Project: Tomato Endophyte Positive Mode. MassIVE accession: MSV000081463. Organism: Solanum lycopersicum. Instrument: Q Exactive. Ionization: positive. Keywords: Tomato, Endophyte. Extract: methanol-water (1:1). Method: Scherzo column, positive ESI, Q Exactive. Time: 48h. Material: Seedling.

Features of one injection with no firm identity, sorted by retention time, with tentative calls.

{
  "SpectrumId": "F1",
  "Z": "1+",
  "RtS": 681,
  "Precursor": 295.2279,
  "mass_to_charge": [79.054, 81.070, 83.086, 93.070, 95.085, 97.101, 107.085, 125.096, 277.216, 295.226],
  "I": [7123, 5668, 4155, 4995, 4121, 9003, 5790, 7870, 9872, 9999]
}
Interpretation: The ion is C18H31O3+. A better scan would help confirm this.
Assigned peaks: 79.054 C6H7+ | 81.070 C6H9+ | 83.086 C6H11+ | 93.070 C7H9+ | 95.085 C7H11+ | 97.101 C7H13+ (loss of C11H18O3) | 107.085 C8H11+ (loss of C10H20O3) | 125.096 C8H13O+ (loss of C10H18O2) | 277.216 C18H29O2+ (loss of H2O) | 295.226 C18H31O3+ precursor

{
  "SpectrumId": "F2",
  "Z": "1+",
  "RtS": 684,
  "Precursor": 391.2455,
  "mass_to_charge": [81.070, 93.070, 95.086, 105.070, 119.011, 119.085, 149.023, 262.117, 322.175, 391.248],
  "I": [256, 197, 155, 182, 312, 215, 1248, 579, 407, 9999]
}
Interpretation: Likely the lipid MG 18:3;O (C21H36O5, [M+Na]+).
Assigned peaks: 81.070 C6H9+ | 93.070 C7H9+ | 95.086 C7H11+ | 105.070 C8H9+ | 119.011 C5H4NaO2+ | 119.085 C9H11+ | 149.023 C8H5O3+ | 262.117 C13H19NaO4+• | 391.248 C21H36NaO5+ precursor

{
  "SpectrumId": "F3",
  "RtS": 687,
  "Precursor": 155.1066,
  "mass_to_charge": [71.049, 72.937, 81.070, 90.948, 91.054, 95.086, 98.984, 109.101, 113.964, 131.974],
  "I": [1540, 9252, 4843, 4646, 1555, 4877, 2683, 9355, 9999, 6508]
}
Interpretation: Likely formula C9H14O2 ([M+H]+, ion C9H15O2+). Much of the strong signal is not assigned to this ion.

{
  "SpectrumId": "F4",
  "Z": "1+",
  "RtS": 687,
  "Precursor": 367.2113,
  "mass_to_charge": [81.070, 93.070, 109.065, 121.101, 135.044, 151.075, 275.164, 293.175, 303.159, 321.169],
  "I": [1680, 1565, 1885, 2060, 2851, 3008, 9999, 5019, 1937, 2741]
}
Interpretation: Likely formula C20H30O6 ([M+H]+, ion C20H31O6+).
Assigned peaks: 81.070 C6H9+ | 93.070 C7H9+ | 109.065 C7H9O+ | 135.044 C8H7O2+ | 151.075 C9H11O2+ | 275.164 C17H23O3+ (loss of C3H8O3) | 293.175 C17H25O4+ (loss of C3H6O2) | 303.159 C18H23O4+ (loss of C2H8O2) | 321.169 C18H25O5+ (loss of C2H6O)

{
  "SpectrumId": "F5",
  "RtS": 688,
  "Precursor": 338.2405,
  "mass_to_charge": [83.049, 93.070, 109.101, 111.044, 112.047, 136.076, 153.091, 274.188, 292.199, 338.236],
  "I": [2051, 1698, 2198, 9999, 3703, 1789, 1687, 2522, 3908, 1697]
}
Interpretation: The ion is C20H33O4+. What was isolated is the M+1 isotope of that ion.

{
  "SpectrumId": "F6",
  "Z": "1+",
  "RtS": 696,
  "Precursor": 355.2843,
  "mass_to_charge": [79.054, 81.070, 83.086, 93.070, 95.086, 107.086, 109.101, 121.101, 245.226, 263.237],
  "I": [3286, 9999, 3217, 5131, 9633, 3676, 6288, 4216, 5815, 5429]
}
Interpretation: Likely formula C21H38O4 ([M+H]+, ion C21H39O4+).
Assigned peaks: 79.054 C6H7+ | 81.070 C6H9+ | 83.086 C6H11+ | 93.070 C7H9+ | 95.086 C7H11+ | 107.086 C8H11+ | 109.101 C8H13+ | 245.226 C18H29+ (loss of C3H10O4) | 263.237 C18H31O+ (loss of C3H8O3)

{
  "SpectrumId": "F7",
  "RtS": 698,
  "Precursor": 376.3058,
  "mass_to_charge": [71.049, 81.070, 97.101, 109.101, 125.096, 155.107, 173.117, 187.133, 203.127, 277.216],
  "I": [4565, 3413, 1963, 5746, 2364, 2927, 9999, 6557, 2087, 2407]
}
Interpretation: Likely formula C20H38O5 ([M+NH4]+, ion C20H42NO5+). Class: Fatty Acyls.
Assigned peaks: 71.049 C4H7O+ | 81.070 C6H9+ | 97.101 C7H13+ | 109.101 C8H13+ | 125.096 C8H13O+ | 155.107 C9H15O2+ | 173.117 C9H17O3+ | 187.133 C10H19O3+ (loss of C10H23NO2) | 203.127 C10H19O4+ (loss of C10H23NO) | 277.216 C18H29O2+ (loss of C2H13NO3)

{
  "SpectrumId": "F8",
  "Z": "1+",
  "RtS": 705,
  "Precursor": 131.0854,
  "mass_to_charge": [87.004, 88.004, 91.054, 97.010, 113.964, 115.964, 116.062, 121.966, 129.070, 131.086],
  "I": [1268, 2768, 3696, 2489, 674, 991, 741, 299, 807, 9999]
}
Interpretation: Tentative composition C10H11+.

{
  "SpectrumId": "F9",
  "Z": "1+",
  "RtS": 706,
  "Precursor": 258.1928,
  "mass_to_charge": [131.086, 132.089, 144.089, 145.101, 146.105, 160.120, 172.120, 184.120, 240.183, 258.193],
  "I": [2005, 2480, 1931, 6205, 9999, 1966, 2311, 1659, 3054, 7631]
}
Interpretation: Tentative composition C18H25O+. What was isolated is the M+1 isotope of that ion.

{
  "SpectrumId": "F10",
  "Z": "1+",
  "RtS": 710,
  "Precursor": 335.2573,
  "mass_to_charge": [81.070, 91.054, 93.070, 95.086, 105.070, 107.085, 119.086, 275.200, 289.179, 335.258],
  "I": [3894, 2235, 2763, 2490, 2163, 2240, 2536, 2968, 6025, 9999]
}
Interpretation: Tentative composition C21H35O3+.
Assigned peaks: 81.070 C6H9+ | 91.054 C7H7+ | 93.070 C7H9+ | 95.086 C7H11+ | 105.070 C8H9+ | 107.085 C8H11+ | 119.086 C9H11+ | 275.200 C18H27O2+ (loss of C3H8O) | 335.258 C21H35O3+ precursor

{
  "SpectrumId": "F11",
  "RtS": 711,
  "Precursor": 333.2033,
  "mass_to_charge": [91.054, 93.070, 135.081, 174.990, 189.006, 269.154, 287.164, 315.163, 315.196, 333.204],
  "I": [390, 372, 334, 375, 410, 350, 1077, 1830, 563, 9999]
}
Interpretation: Likely formula C18H30O4 ([M+Na]+, ion C18H30NaO4+).

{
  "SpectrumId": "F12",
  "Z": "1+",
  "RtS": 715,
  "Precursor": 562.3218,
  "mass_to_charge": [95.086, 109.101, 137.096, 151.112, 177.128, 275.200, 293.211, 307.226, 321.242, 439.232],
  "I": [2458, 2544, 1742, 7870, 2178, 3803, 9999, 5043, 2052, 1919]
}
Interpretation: Likely formula C27H44O11 ([M+NH4]+, ion C27H48NO11+).
Assigned peaks: 95.086 C7H11+ | 109.101 C8H13+ | 137.096 C9H13O+ | 151.112 C10H15O+ | 177.128 C12H17O+ | 275.200 C18H27O2+ | 293.211 C18H29O3+ | 307.226 C19H31O3+ | 321.242 C20H33O3+

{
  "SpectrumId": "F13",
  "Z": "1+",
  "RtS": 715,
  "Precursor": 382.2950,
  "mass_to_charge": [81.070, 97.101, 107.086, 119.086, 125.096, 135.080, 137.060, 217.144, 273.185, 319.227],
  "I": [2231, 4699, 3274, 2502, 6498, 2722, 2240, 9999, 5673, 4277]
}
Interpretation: Likely formula C22H36O4 ([M+NH4]+, ion C22H40NO4+).
Assigned peaks: 81.070 C6H9+ | 97.101 C7H13+ | 107.086 C8H11+ | 119.086 C9H11+ | 125.096 C8H13O+ | 135.080 C9H11O+ | 137.060 C8H9O2+ | 217.144 C11H21O4+ (loss of C11H19N) | 319.227 C20H31O3+ (loss of C2H9NO)

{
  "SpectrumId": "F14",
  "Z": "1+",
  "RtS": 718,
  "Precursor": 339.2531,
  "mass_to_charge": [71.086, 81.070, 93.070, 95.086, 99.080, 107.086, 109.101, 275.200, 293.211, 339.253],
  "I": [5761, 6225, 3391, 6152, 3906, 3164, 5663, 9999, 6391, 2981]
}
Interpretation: Tentatively the lipid FA 18:3;O2 ethyl ester (C20H34O4, [M+H]+).
Assigned peaks: 71.086 C5H11+ | 81.070 C6H9+ | 93.070 C7H9+ | 95.086 C7H11+ | 99.080 C6H11O+ | 107.086 C8H11+ | 109.101 C8H13+ | 275.200 C18H27O2+ (loss of C2H8O2) | 293.211 C18H29O3+ (loss of C2H6O) | 339.253 C20H35O4+ precursor

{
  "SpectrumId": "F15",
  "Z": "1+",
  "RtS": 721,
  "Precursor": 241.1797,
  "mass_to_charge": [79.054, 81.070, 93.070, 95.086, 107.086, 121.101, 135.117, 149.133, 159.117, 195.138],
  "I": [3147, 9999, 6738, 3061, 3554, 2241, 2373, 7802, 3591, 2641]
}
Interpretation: Tentatively the lipid FA 12:2;O ethyl ester (C14H24O3, [M+H]+).
Assigned peaks: 79.054 C6H7+ (loss of C8H18O3) | 81.070 C6H9+ (loss of C8H16O3) | 93.070 C7H9+ (loss of C7H16O3) | 95.086 C7H11+ (loss of C7H14O3) | 107.086 C8H11+ (loss of C6H14O3) | 135.117 C10H15+ (loss of C4H10O3) | 149.133 C11H17+ (loss of C3H8O3) | 159.117 C12H15+ (loss of C2H10O3) | 195.138 C12H19O2+ (loss of C2H6O)

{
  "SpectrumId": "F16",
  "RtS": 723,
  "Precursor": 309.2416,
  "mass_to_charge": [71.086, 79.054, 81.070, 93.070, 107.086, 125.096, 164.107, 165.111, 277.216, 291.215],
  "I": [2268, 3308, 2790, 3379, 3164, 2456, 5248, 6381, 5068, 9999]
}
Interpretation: The ion is C19H33O3+. Class: Fatty Acyls. A better scan would help confirm this.
Assigned peaks: 71.086 C5H11+ | 79.054 C6H7+ | 81.070 C6H9+ | 93.070 C7H9+ | 107.086 C8H11+ | 125.096 C8H13O+ (loss of C11H20O2) | 277.216 C18H29O2+ (loss of CH4O)

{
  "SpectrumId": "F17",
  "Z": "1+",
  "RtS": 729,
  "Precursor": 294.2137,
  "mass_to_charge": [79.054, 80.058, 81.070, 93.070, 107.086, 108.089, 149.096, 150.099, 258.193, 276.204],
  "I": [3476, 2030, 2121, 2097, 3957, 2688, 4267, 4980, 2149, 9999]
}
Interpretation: The ion is C18H29O3+. What was isolated is the M+1 isotope of that ion.

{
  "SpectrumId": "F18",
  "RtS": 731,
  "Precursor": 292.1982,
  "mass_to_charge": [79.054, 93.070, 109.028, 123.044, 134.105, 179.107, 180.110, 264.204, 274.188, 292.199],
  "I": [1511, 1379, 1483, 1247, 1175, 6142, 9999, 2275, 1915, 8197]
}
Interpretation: Tentative composition C18H27O3+. What was isolated is the M+1 isotope of that ion.

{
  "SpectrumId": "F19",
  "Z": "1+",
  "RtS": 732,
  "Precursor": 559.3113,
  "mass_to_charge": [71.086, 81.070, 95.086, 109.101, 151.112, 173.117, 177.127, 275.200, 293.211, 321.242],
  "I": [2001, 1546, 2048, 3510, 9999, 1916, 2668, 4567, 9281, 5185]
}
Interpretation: Tentative composition C28H47O11+.
Assigned peaks: 71.086 C5H11+ | 81.070 C6H9+ | 95.086 C7H11+ | 109.101 C8H13+ | 151.112 C10H15O+ | 173.117 C9H17O3+ | 177.127 C12H17O+ | 275.200 C18H27O2+ | 293.211 C18H29O3+ | 321.242 C20H33O3+

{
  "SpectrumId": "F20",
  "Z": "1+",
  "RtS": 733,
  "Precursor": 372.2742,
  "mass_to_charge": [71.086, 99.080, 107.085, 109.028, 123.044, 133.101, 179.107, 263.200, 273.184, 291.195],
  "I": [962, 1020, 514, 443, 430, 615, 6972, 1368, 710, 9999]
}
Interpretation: Likely formula C20H34O5 ([M+NH4]+, ion C20H38NO5+).
Assigned peaks: 71.086 C5H11+ | 99.080 C6H11O+ | 107.085 C8H11+ | 109.028 C6H5O2+ | 123.044 C7H7O2+ | 133.101 C10H13+ | 179.107 C11H15O2+ (loss of C9H23NO3) | 263.200 C17H27O2+ (loss of C3H11NO3) | 273.184 C18H25O2+ (loss of C2H13NO3) | 291.195 C18H27O3+ (loss of C2H11NO2)

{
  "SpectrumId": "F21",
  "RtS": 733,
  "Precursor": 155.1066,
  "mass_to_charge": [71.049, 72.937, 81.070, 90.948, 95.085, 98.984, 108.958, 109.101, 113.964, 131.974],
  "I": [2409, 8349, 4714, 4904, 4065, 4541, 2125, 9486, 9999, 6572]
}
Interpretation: Likely formula C9H14O2 ([M+H]+, ion C9H15O2+). Much of the strong signal is not assigned to this ion.

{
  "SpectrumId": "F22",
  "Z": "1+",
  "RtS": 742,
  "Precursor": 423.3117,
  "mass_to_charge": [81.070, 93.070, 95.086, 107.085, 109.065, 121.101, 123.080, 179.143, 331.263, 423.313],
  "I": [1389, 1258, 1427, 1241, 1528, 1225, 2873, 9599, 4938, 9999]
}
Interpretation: Likely formula C25H42O5 ([M+H]+, ion C25H43O5+).
Assigned peaks: 81.070 C6H9+ | 93.070 C7H9+ | 95.086 C7H11+ | 107.085 C8H11+ | 109.065 C7H9O+ | 123.080 C8H11O+ | 179.143 C12H19O+ | 331.263 C22H35O2+ (loss of C3H8O3) | 423.313 C25H43O5+ precursor
Structure candidates for C25H42O5 [M+H]+, most likely first: 16% CCCCCc1oc(C=CCCCCCCCCC(=O)OCC(O)CO)c(C)c1C (in silico) | 84% none of these

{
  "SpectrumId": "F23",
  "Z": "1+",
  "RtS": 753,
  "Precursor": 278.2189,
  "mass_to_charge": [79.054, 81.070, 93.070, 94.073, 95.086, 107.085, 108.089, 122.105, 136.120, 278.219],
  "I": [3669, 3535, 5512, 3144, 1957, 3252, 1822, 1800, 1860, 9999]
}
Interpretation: Tentative composition C18H29O2+. What was isolated is the M+1 isotope of that ion.

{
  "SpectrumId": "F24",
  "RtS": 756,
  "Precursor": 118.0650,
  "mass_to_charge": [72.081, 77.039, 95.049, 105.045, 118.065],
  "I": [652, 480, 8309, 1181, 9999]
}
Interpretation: Tentative composition C8H8N+. A better scan would help confirm this.

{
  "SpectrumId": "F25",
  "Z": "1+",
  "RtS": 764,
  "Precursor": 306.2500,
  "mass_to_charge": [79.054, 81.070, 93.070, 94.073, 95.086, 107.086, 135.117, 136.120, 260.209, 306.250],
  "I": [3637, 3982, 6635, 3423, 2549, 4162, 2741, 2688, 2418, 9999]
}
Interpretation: Tentative composition C20H33O2+. What was isolated is the M+1 isotope of that ion.

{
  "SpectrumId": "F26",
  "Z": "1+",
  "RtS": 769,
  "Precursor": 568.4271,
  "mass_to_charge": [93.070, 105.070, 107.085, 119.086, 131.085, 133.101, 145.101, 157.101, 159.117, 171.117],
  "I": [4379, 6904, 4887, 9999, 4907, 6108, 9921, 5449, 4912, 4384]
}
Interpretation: Small ions: 171.117 C13H15+, 159.117 C12H15+, 157.101 C12H13+, 145.101 C11H13+, 133.101 C10H13+, 131.085 C10H11+, 119.086 C9H11+, 107.085 C8H11+, 105.070 C8H9+, 93.070 C7H9+. Candidate ion formulas, none certain: C36H59NO2P+ (score 0.14, explains 100%). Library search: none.

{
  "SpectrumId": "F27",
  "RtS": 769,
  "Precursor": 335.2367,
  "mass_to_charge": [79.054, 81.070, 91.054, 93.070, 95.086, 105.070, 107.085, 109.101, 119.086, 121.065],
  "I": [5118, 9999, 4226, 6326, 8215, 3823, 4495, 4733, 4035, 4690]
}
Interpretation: Candidate ion formulas, none certain: C24H31O+ (score 0.84, explains 96%). Under C24H31O+: fragments: 121.065 C8H9O+, 119.086 C9H11+, 109.101 C8H13+, 107.085 C8H11+, 105.070 C8H9+, 95.086 C7H11+, 93.070 C7H9+, 91.054 C7H7+, 81.070 C6H9+, 79.054 C6H7+. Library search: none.

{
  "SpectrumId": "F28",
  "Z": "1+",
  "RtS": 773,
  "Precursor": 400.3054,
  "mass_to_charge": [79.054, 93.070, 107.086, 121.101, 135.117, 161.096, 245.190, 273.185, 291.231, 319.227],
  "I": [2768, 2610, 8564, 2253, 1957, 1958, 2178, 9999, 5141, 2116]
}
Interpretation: Likely formula C22H38O5 ([M+NH4]+, ion C22H42NO5+). Class: Fatty Acyls.
Assigned peaks: 79.054 C6H7+ | 93.070 C7H9+ | 107.086 C8H11+ | 135.117 C10H15+ | 161.096 C11H13O+ | 291.231 C19H31O2+ (loss of C3H11NO3) | 319.227 C20H31O3+ (loss of C2H11NO2)

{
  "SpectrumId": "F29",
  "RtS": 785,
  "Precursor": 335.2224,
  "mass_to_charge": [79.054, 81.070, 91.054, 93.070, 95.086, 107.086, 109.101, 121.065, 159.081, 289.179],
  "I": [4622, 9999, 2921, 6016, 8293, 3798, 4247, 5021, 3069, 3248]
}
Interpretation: The ion is C20H31O4+. A better scan would help confirm this.
Assigned peaks: 79.054 C6H7+ | 81.070 C6H9+ | 91.054 C7H7+ | 93.070 C7H9+ | 95.086 C7H11+ | 107.086 C8H11+ | 109.101 C8H13+ | 121.065 C8H9O+ | 159.081 C11H11O+ (loss of C9H20O3) | 289.179 C18H25O3+ (loss of C2H6O)

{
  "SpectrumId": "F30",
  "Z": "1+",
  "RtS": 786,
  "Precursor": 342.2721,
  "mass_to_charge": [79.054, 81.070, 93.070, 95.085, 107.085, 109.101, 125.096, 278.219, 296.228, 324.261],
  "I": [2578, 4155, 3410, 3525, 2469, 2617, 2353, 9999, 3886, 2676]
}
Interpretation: Likely formula C20H36O4 ([M+H]+, ion C20H37O4+). What was isolated is the M+1 isotope of that ion.
